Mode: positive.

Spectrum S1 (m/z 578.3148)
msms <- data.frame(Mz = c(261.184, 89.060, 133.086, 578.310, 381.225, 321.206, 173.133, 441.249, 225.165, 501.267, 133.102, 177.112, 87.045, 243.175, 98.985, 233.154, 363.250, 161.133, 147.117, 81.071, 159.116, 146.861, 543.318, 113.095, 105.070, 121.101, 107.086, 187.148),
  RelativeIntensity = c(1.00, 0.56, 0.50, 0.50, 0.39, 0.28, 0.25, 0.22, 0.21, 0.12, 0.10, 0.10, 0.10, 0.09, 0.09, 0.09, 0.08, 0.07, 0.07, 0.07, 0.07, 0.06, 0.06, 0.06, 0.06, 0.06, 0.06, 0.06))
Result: Small ions: 173.133 C13H17+, 161.133 C12H17+, 159.116 C12H15+, 147.117 C11H15+, 133.102 C10H13+, 133.086 C6H13O3+, 121.101 C9H13+, 107.086 C8H11+, 105.070 C8H9+, 89.060 C4H9O2+, 87.045 C4H7O2+, 81.071 C6H9+. Commonly read as 133.086 (polyethylene glycol unit), 89.060 (polyethylene glycol unit), though other structures fit. Elutes at 5.8 min.

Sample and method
Species: Homo sapiens
Mass spectrometer: Q Exactive
Study design: Fecal samples from participants of a citizen-science gut microbiome project (American Gut and UK gut) were analysed by mass spectrometry.
Sample metadata: method: Q Exactive; material: feces
Data set: AMG SeedGrant
Tags: fecal, American gut, uk gut
